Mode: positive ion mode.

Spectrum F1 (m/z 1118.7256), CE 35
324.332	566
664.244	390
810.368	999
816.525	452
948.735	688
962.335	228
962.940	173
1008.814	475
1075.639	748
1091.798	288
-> Best ion formula, uncertain: C60H96N9O11+. This ion alone may not settle the call. Some main peaks are unassigned, so the spectrum may be mixed. RT 2494 s.

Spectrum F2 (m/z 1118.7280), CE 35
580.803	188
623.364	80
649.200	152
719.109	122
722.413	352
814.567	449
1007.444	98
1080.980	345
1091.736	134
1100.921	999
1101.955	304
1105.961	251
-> Best ion formula, uncertain: C60H96N9O11+. This ion alone may not settle the call. Some main peaks are unassigned, so the spectrum may be mixed. RT 2527 s.

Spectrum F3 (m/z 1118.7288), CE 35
799.660	999
862.158	415
971.748	684	C57H95N8O5+ (C3HNO6 lost)
1047.889	463
-> Best ion formula, uncertain: C60H96N9O11+. This ion alone may not settle the call. (p = 0.76). RT 2492 s.

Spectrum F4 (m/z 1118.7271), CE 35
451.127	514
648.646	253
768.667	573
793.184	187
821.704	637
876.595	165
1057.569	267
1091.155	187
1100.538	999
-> Best ion formula, uncertain: C60H96N9O11+. This ion alone may not settle the call. (p = 0.67). RT 2490 s.

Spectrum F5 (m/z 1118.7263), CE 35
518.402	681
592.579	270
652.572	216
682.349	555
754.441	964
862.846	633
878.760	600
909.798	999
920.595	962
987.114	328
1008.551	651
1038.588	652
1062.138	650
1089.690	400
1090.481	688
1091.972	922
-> Best ion formula, uncertain: C60H96N9O11+. This ion alone may not settle the call. Some main peaks are unassigned, so the spectrum may be mixed. RT 2529 s.

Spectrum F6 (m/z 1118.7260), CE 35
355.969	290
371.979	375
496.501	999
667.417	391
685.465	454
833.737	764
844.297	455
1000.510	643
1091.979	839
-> Best ion formula, uncertain: C60H96N9O11+. This ion alone may not settle the call. RT 2537 s.

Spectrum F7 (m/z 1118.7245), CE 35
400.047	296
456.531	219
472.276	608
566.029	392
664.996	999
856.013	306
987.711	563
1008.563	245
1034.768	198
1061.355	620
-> Best ion formula, uncertain: C60H96N9O11+. This ion alone may not settle the call. Some main peaks are unassigned, so the spectrum may be mixed. RT 2505 s.

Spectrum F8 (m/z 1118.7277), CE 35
556.435	455
719.784	227
724.300	439
750.307	847	C36H44N7O11+
763.611	823
809.123	271
956.566	487
961.119	368
987.684	456
1001.437	999
1100.852	551
-> Best ion formula, uncertain: C60H96N9O11+. This ion alone may not settle the call. (p = 0.72). RT 2535 s.

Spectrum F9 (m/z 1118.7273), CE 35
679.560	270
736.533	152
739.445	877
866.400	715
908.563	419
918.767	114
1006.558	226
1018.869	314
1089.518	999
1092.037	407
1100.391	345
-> Best ion formula, uncertain: C60H96N9O11+. This ion alone may not settle the call. Some main peaks are unassigned, so the spectrum may be mixed. RT 2531 s.

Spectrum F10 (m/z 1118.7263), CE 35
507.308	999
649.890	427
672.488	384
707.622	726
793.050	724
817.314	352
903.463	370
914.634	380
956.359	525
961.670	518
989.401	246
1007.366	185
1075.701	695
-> Best ion formula, uncertain: C60H96N9O11+. This ion alone may not settle the call. RT 2507 s.

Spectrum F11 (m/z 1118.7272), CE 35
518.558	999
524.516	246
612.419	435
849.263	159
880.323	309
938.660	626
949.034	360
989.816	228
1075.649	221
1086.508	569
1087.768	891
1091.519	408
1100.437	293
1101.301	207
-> Best ion formula, uncertain: C60H96N9O11+. This ion alone may not settle the call. Some main peaks are unassigned, so the spectrum may be mixed. RT 2496 s.

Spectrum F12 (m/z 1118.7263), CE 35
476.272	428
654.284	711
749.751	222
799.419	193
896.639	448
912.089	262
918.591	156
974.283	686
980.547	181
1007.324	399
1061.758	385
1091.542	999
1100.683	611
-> Best ion formula, uncertain: C60H96N9O11+. This ion alone may not settle the call. Some main peaks are unassigned, so the spectrum may be mixed. RT 2509 s.

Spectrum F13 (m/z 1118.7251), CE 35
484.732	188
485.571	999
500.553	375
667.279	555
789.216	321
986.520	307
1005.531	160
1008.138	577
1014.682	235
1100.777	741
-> Best ion formula, uncertain: C60H96N9O11+. This ion alone may not settle the call. Some main peaks are unassigned, so the spectrum may be mixed. RT 2525 s.

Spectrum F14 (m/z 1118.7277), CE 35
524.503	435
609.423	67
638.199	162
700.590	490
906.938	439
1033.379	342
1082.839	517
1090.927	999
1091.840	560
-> Best ion formula, uncertain: C60H96N9O11+. This ion alone may not settle the call. Some main peaks are unassigned, so the spectrum may be mixed. RT 2498 s.

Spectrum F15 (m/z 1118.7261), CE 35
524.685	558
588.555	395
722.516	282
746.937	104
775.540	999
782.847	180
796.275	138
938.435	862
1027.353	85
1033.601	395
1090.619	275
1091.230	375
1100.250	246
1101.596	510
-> Best ion formula, uncertain: C60H96N9O11+. This ion alone may not settle the call. Some main peaks are unassigned, so the spectrum may be mixed. RT 2532 s.

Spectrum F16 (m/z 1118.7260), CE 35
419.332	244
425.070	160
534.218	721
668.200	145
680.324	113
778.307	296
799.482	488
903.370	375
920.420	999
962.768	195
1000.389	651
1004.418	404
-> Best ion formula, uncertain: C60H96N9O11+. This ion alone may not settle the call. Some main peaks are unassigned, so the spectrum may be mixed. RT 2501 s.

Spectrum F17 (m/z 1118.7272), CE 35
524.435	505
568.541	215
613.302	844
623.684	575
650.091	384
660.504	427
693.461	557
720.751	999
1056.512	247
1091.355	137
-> Best ion formula, uncertain: C60H96N9O11+. This ion alone may not settle the call. Some main peaks are unassigned, so the spectrum may be mixed. RT 2538 s.

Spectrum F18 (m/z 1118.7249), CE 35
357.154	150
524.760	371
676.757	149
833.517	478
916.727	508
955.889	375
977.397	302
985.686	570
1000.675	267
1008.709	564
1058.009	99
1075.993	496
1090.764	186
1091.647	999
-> Best ion formula, uncertain: C60H96N9O11+. This ion alone may not settle the call. Some main peaks are unassigned, so the spectrum may be mixed. RT 2504 s.

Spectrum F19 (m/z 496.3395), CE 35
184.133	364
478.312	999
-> Best ion formula, uncertain: C24H51NO7P+. This scan alone may not settle the call. Some main peaks are unassigned, so the spectrum may be mixed. RT 2512 s.

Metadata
Source given for the study: Brassica oleracea var. capitata
Instrument: LTQ-FT (Thermo Fisher Scientific)
Sample: cultivar: Teruyoshi; organism: Brassica oleracea var. capitata; tissue: leaf
Title: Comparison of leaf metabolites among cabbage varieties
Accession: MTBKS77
